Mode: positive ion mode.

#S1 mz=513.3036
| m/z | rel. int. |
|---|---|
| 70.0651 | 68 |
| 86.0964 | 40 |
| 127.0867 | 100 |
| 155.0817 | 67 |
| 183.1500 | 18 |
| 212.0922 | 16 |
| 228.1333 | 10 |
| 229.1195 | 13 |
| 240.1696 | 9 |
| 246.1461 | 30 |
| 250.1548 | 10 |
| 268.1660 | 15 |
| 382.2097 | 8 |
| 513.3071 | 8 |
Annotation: Tentative composition C23H41N6O7+. Observed at 4.2 min.
Peak formulas, by exact mass: m/z 70.0651 C4H8N+; m/z 86.0964 C5H12N+; m/z 127.0867 C6H11N2O+; m/z 155.0817 C7H11N2O2+; m/z 183.1500 C10H19N2O+; m/z 228.1333 C10H18N3O3+; m/z 229.1195 C11H13N6+; m/z 240.1696 C12H22N3O2+; m/z 250.1548 C13H20N3O2+; m/z 268.1660 C13H22N3O3+; m/z 513.3071 C23H41N6O7+ (precursor)

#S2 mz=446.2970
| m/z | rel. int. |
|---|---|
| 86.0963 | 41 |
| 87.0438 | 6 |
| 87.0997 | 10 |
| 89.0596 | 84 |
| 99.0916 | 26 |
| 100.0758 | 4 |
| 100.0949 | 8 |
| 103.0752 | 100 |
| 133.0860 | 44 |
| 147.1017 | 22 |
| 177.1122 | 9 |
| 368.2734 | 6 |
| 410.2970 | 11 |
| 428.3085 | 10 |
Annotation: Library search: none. Candidate ion formulas, none certain: C20H40N5O6+ (score 0.23, explains 82%). Small ions: 147.1017 C7H15O3+, 133.0860 C6H13O3+, 103.0752 C5H11O2+, 99.0916 C5H11N2+, 89.0596 C4H9O2+, 87.0438 C4H7O2+, 86.0963 C5H12N+. Possible markers: 133.0860 (polyethylene glycol unit), 89.0596 (polyethylene glycol unit), 86.0963 (leucine or isoleucine immonium). Observed at 4.2 min.

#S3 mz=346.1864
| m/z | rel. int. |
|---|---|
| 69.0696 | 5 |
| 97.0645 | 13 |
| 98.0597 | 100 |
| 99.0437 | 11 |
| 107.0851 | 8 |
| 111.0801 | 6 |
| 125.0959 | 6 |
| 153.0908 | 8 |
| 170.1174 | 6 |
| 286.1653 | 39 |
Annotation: C16H28NO7+; most likely C16H27NO7 as [M+H]+. No structure assigned. Observed at 4.2 min.
Peak formulas, by exact mass: m/z 69.0696 C5H9+; m/z 97.0645 C6H9O+; m/z 98.0597 C5H8NO+; m/z 99.0437 C5H7O2+; m/z 107.0851 C8H11+; m/z 111.0801 C7H11O+; m/z 125.0959 C8H13O+; m/z 153.0908 C9H13O2+; m/z 170.1174 C9H16NO2+; m/z 286.1653 C14H24NO5+ (C2H4O2 lost)

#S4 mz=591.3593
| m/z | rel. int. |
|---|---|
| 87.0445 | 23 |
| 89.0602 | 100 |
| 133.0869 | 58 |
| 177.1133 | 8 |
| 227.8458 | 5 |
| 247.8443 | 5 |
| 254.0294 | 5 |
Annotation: [M+H]+ of C26H54O14, probably HO-PEG13-OH, OCCOCCOCCOCCOCCOCCOCCOCCOCCOCCOCCOCCOCCO. This scan alone may not settle the call. Observed at 4.3 min.
Candidates for C26H54O14 [M+H]+, with the chance of each: HO-PEG13-OH, OCCOCCOCCOCCOCCOCCOCCOCCOCCOCCOCCOCCOCCO 79%; not listed 21%
Peak formulas, by exact mass: m/z 87.0445 C4H7O2+; m/z 89.0602 C4H9O2+

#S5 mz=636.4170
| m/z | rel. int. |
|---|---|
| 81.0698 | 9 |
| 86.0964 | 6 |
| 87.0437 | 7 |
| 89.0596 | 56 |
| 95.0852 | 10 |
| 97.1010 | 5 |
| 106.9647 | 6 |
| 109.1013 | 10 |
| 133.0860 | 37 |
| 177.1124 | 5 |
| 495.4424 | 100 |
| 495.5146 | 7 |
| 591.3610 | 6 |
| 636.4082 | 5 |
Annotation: Tentative composition C28H62NO14+. This spectrum alone may not be enough to confirm it. Some main peaks are unassigned, so the spectrum may be mixed. Observed at 4.3 min.

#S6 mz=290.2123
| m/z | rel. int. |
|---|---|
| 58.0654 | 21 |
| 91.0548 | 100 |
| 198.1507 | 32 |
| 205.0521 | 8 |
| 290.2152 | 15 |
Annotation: C18H28NO2+; most likely C18H28NO2 as [M]+. No structure assigned. Observed at 4.3 min.
Peak formulas, by exact mass: m/z 58.0654 C3H8N+; m/z 91.0548 C7H7+

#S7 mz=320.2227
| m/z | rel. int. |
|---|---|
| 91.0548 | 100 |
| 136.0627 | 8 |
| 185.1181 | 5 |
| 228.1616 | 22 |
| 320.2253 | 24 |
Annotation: Ion formula C19H30NO3+; adduct and structure open. This scan alone may not settle the call. Observed at 4.3 min.
Peak formulas, by exact mass: m/z 91.0548 C7H7+; m/z 185.1181 C10H17O3+; m/z 320.2253 C19H30NO3+ (precursor)

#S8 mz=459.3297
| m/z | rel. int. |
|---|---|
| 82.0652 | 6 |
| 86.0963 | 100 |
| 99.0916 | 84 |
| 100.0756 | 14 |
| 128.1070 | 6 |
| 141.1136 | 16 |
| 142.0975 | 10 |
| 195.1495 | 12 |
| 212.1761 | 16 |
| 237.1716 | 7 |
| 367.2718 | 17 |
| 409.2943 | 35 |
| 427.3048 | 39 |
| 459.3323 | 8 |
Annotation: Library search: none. No confident formula. Small ions: 142.0975 C6H12N3O+, 141.1136 C6H13N4+, 128.1070 C7H14NO+, 100.0756 C5H10NO+, 99.0916 C5H11N2+, 86.0963 C5H12N+, 82.0652 C5H8N+. Possible markers: 86.0963 (leucine or isoleucine immonium). Observed at 4.4 min.

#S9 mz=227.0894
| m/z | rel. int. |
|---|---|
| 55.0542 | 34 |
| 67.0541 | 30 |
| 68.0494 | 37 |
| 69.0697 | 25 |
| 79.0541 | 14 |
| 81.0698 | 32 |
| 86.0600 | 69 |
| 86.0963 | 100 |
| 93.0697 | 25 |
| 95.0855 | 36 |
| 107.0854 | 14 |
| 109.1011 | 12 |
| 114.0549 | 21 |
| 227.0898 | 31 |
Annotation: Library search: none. No confident formula. Small ions: 109.1011 C8H13+, 107.0854 C8H11+, 95.0855 C7H11+, 93.0697 C7H9+, 86.0600 C4H8NO+, 81.0698 C6H9+, 79.0541 C6H7+, 69.0697 C5H9+, 68.0494 C4H6N+, 67.0541 C5H7+, 55.0542 C4H7+. Observed at 4.4 min.

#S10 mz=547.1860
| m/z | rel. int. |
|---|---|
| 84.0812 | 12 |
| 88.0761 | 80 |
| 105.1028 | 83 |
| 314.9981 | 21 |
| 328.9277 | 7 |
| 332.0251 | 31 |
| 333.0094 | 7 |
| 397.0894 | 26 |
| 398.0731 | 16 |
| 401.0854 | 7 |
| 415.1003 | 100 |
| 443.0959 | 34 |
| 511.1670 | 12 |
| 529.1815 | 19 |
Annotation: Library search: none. No confident formula. Small ions: 105.1028 C4H13N2O+, 88.0761 C4H10NO+, 84.0812 C5H10N+. Observed at 4.4 min.

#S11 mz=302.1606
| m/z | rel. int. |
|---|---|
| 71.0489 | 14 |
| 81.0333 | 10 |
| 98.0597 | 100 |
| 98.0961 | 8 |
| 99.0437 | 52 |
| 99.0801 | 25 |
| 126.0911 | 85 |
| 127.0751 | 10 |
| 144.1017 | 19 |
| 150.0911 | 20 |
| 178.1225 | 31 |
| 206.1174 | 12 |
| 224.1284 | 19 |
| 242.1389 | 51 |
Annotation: C14H24NO6+; most likely C14H23NO6 as [M+H]+. No structure assigned. Observed at 4.4 min.
Peak formulas, by exact mass: m/z 71.0489 C4H7O+; m/z 81.0333 C5H5O+; m/z 98.0597 C5H8NO+; m/z 98.0961 C6H12N+; m/z 99.0437 C5H7O2+; m/z 99.0801 C6H11O+; m/z 126.0911 C7H12NO+; m/z 127.0751 C7H11O2+; m/z 144.1017 C7H14NO2+; m/z 150.0911 C9H12NO+; m/z 178.1225 C11H16NO+; m/z 206.1174 C12H16NO2+ (C2H8O4 lost); m/z 224.1284 C12H18NO3+ (C2H6O3 lost); m/z 242.1389 C12H20NO4+ (C2H4O2 lost)

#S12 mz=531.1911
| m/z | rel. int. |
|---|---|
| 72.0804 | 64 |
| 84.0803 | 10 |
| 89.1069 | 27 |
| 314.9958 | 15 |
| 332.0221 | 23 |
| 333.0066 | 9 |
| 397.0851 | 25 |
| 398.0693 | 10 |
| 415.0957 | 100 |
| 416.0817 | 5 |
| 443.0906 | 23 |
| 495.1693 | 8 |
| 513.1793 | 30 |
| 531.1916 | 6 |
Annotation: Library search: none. Candidate ion formulas, none certain: C23H25F2N8O5+ (score 0.89, explains 96%). If right, neutral C23H24F2N8O5, [M+H]+. Under C23H25F2N8O5+: fragments: 513.1793 C23H23F2N8O4+, 495.1693 C23H21F2N8O3+, 443.0906 C19H13F2N6O5+, 416.0817 C18H12F2N5O5+, 415.0957 C18H13F2N6O4+, 398.0693 C18H10F2N5O4+, 397.0851 C18H11F2N6O3+, 89.1069 C4H13N2+, 84.0803 C5H10N+, 72.0804 C4H10N+. Mass differences fit H2O to 513.1793. Observed at 4.4 min.

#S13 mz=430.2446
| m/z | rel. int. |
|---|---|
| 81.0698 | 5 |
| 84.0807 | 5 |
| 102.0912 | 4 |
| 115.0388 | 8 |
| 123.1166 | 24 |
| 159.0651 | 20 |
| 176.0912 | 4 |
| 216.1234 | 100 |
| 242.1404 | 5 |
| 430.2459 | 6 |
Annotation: [M+H]+ of C21H35NO8, probably COC(=O)CCC(=O)OCCN1C(C)(C)CC(OC(=O)CCC(=O)OC)CC1(C)C. Observed at 4.5 min.
Candidates for C21H35NO8 [M+H]+, with the chance of each: COC(=O)CCC(=O)OCCN1C(C)(C)CC(OC(=O)CCC(=O)OC)CC1(C)C 78%; not listed 22%
Peak formulas, by exact mass: m/z 81.0698 C6H9+; m/z 84.0807 C5H10N+ tetrahydropyridinium (piperidine type); m/z 102.0912 C5H12NO+; m/z 115.0388 C5H7O3+; m/z 123.1166 C9H15+; m/z 159.0651 C7H11O4+; m/z 176.0912 C7H14NO4+; m/z 216.1234 C10H18NO4+; m/z 430.2459 C21H36NO8+ (precursor)

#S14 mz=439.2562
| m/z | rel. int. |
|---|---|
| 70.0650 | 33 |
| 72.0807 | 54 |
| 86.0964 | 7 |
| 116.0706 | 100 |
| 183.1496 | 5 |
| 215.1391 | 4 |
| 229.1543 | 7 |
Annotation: C21H35N4O6+; most likely C21H34N4O6 as [M+H]+. No structure assigned. Observed at 4.5 min.
Peak formulas, by exact mass: m/z 70.0650 C4H8N+; m/z 72.0807 C4H10N+; m/z 86.0964 C5H12N+; m/z 116.0706 C5H10NO2+; m/z 183.1496 C10H19N2O+; m/z 215.1391 C10H19N2O3+; m/z 229.1543 C11H21N2O3+

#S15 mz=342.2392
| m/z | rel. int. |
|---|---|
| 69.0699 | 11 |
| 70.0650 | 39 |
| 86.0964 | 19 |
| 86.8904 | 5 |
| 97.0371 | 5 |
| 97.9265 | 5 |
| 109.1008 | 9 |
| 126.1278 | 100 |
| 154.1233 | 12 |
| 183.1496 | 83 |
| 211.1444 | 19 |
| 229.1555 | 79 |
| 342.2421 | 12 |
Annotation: C17H32N3O4+; most likely C17H31N3O4 as [M+H]+. No structure assigned. Observed at 4.5 min.
Candidates for C17H31N3O4 [M+H]+, with the chance of each: diprotin A, CCC(C)C(N)C(=O)N1CCCC1C(=O)NC(C(=O)O)C(C)CC 19%; not listed 81%
Peak formulas, by exact mass: m/z 69.0699 C5H9+; m/z 70.0650 C4H8N+; m/z 86.0964 C5H12N+; m/z 109.1008 C8H13+; m/z 126.1278 C8H16N+; m/z 154.1233 C9H16NO+; m/z 183.1496 C10H19N2O+; m/z 211.1444 C11H19N2O2+; m/z 229.1555 C11H21N2O3+; m/z 342.2421 C17H32N3O4+ (precursor)

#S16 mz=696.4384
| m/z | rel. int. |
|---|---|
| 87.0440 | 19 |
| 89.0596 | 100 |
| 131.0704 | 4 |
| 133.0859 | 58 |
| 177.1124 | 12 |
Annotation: [M+NH4]+ of C30H62O16, probably HO-PEG15-OH, OCCOCCOCCOCCOCCOCCOCCOCCOCCOCCOCCOCCOCCOCCOCCO. Observed at 4.6 min.
Candidates for C30H62O16 [M+NH4]+, with the chance of each: HO-PEG15-OH, OCCOCCOCCOCCOCCOCCOCCOCCOCCOCCOCCOCCOCCOCCOCCO 89%; not listed 11%
Peak formulas, by exact mass: m/z 87.0440 C4H7O2+; m/z 89.0596 C4H9O2+; m/z 131.0704 C6H11O3+; m/z 133.0859 C6H13O3+; m/z 177.1124 C8H17O4+

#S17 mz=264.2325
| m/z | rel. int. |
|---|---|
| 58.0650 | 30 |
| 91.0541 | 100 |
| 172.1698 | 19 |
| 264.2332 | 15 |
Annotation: C17H30NO+; most likely C17H30NO as [M]+. No structure assigned. Observed at 4.6 min.
Candidates for C17H30NO [M]+, with the chance of each: C[N+](C)(CCCCCCCCO)Cc1ccccc1 (in silico) 23%; not listed 77%
Peak formulas, by exact mass: m/z 58.0650 C3H8N+; m/z 91.0541 C7H7+; m/z 172.1698 C10H22NO+ (C7H8 lost); m/z 264.2332 C17H30NO+ (precursor)

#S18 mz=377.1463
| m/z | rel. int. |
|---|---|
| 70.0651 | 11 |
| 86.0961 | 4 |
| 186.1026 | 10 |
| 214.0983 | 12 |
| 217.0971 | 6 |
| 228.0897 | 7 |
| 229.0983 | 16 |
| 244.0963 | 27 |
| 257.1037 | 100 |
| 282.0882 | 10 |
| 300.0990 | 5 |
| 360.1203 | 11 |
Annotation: [M+H]+ of C17H20N4O6, probably Riboflavin, Cc1cc2nc3c(=O)[nH]c(=O)nc-3n(CC(O)C(O)C(O)CO)c2cc1C. Observed at 4.6 min.
Candidates for C17H20N4O6 [M+H]+, with the chance of each: Riboflavin, Cc1cc2nc3c(=O)[nH]c(=O)nc-3n(CC(O)C(O)C(O)CO)c2cc1C 80%; not listed 20%
Peak formulas, by exact mass: m/z 70.0651 C4H8N+; m/z 86.0961 C5H12N+; m/z 186.1026 C11H12N3+; m/z 214.0983 C12H12N3O+; m/z 217.0971 C12H13N2O2+; m/z 244.0963 C14H14NO3+; m/z 257.1037 C13H13N4O2+; m/z 282.0882 C15H12N3O3+ (C2H9NO3 lost); m/z 360.1203 C17H18N3O6+ (NH3 lost)

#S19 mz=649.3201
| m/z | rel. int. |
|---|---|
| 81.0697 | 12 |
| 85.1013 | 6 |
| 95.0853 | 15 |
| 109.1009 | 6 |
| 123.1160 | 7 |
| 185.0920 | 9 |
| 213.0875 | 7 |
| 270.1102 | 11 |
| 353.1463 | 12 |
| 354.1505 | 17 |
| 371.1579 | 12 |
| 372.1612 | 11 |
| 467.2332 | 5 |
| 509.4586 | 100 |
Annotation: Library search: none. No confident formula. Small ions: 109.1009 C8H13+, 95.0853 C7H11+, 85.1013 C6H13+, 81.0697 C6H9+. Observed at 4.6 min.

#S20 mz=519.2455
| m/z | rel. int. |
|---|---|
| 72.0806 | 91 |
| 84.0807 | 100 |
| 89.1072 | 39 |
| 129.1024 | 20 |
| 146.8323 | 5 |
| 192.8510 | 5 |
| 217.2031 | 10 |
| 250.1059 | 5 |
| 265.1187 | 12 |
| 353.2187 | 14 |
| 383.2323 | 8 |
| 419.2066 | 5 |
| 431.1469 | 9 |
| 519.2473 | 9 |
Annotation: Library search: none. No confident formula. Small ions: 129.1024 C6H13N2O+, 89.1072 C4H13N2+, 84.0807 C5H10N+, 72.0806 C4H10N+. Possible markers: 84.0807 (lysine or pipecolate immonium). Observed at 4.7 min.

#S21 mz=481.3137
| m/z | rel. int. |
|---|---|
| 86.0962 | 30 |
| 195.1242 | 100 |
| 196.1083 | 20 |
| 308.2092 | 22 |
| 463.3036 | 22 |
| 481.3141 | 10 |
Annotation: Tentative composition C23H41N6O5+. This ion alone may not settle the call. Observed at 4.7 min.
Peak formulas, by exact mass: m/z 86.0962 C5H12N+; m/z 195.1242 C9H15N4O+; m/z 196.1083 C9H14N3O2+; m/z 463.3036 C23H39N6O4+ (H2O lost); m/z 481.3141 C23H41N6O5+ (precursor)

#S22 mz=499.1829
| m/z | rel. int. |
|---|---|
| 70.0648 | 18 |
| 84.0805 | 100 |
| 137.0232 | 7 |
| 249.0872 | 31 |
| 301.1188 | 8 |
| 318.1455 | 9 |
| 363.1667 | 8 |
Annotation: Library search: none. Candidate ion formulas, none certain: C24H27N4O8+ (score 0.14, explains 100%). Small ions: 84.0805 C5H10N+, 70.0648 C4H8N+. Possible markers: 84.0805 (lysine or pipecolate immonium), 70.0648 (proline immonium). Observed at 4.7 min.

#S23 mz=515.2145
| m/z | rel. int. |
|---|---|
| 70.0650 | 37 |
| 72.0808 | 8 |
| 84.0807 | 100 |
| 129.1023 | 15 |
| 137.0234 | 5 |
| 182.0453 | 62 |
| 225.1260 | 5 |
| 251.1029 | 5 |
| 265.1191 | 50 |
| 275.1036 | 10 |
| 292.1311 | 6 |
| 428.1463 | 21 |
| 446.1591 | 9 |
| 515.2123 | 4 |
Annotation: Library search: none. Candidate ion formulas, none certain: C25H31N4O8+ (score 0.13, explains 94%). Small ions: 129.1023 C6H13N2O+, 84.0807 C5H10N+, 72.0808 C4H10N+, 70.0650 C4H8N+. Possible markers: 84.0807 (lysine or pipecolate immonium), 70.0650 (proline immonium). Observed at 4.8 min.

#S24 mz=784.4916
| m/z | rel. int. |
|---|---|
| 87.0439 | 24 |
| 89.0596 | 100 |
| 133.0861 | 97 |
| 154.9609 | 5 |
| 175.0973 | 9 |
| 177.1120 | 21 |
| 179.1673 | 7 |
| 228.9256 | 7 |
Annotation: [M+NH4]+ of C34H70O18, probably HO-PEG17-OH, OCCOCCOCCOCCOCCOCCOCCOCCOCCOCCOCCOCCOCCOCCOCCOCCOCCO. Observed at 4.8 min.
Candidates for C34H70O18 [M+NH4]+, with the chance of each: HO-PEG17-OH, OCCOCCOCCOCCOCCOCCOCCOCCOCCOCCOCCOCCOCCOCCOCCOCCOCCO 87%; not listed 13%
Peak formulas, by exact mass: m/z 87.0439 C4H7O2+; m/z 89.0596 C4H9O2+; m/z 133.0861 C6H13O3+; m/z 175.0973 C8H15O4+; m/z 177.1120 C8H17O4+

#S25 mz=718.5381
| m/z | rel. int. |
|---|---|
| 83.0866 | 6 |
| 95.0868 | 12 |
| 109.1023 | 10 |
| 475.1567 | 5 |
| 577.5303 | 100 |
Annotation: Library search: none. Candidate ion formulas, none certain: C39H77NO8P+ (score 0.30, explains 39%). Observed at 4.8 min.

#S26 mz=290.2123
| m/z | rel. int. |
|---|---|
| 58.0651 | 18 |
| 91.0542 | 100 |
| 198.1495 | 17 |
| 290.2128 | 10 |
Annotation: C18H28NO2+; most likely C18H28NO2 as [M]+. No structure assigned. Observed at 4.9 min.
Peak formulas, by exact mass: m/z 58.0651 C3H8N+; m/z 91.0542 C7H7+; m/z 198.1495 C11H20NO2+ (C7H8 lost); m/z 290.2128 C18H28NO2+ (precursor)

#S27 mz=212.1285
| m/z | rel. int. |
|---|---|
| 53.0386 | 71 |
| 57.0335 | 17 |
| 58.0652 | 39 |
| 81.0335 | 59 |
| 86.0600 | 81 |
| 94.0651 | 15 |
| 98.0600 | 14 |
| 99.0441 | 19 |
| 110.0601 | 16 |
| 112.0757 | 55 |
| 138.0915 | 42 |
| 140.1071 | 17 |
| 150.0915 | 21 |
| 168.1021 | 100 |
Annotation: C11H18NO3+; most likely C11H17NO3 as [M+H]+. No structure assigned. Observed at 4.9 min.
Peak formulas, by exact mass: m/z 53.0386 C4H5+; m/z 57.0335 C3H5O+; m/z 58.0652 C3H8N+; m/z 81.0335 C5H5O+; m/z 86.0600 C4H8NO+; m/z 94.0651 C6H8N+; m/z 98.0600 C5H8NO+; m/z 99.0441 C5H7O2+; m/z 110.0601 C6H8NO+; m/z 112.0757 C6H10NO+; m/z 138.0915 C8H12NO+ (C3H6O2 lost); m/z 140.1071 C8H14NO+ (C3H4O2 lost); m/z 150.0915 C9H12NO+ (C2H6O2 lost); m/z 168.1021 C9H14NO2+ (C2H4O lost)

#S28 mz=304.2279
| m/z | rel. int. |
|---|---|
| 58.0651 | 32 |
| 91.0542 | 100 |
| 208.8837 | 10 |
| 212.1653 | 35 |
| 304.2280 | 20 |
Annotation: C19H30NO2+; most likely C19H30NO2 as [M]+. No structure assigned. Observed at 4.9 min.
Peak formulas, by exact mass: m/z 58.0651 C3H8N+; m/z 91.0542 C7H7+; m/z 212.1653 C12H22NO2+ (C7H8 lost); m/z 304.2280 C19H30NO2+ (precursor)

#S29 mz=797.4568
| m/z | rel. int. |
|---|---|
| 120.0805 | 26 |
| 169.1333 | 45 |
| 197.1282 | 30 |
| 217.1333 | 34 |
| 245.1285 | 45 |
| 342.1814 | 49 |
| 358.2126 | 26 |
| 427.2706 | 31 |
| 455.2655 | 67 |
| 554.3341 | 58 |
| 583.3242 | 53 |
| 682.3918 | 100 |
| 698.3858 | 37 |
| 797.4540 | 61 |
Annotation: C40H61N8O9+; most likely C40H60N8O9 as [M+H]+. No structure assigned. Observed at 5.0 min.
Candidates for C40H60N8O9 [M+H]+, with the chance of each: CC(C)CC(NC(=O)C(Cc1ccccc1)NC(=O)C1CCCN1C(=O)C1CCCN1C(=O)C(N)C(C)C)C(=O)NC(CCC(N)=O)C(=O)N1CCCC1C(=O)O 12%; not listed 88%
Peak formulas, by exact mass: m/z 120.0805 C8H10N+; m/z 169.1333 C9H17N2O+; m/z 197.1282 C10H17N2O2+; m/z 217.1333 C13H17N2O+; m/z 245.1285 C14H17N2O2+; m/z 342.1814 C19H24N3O3+; m/z 358.2126 C20H28N3O3+; m/z 698.3858 C35H52N7O8+ (C5H9NO lost); m/z 797.4540 C40H61N8O9+ (precursor)

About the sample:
Species: Burkholderia
Instrument: Orbitrap ID-X
Medium: M9
Extract: methanol pellet extraction
Method: Orbitrap ID-X LC-MS/MS
Project: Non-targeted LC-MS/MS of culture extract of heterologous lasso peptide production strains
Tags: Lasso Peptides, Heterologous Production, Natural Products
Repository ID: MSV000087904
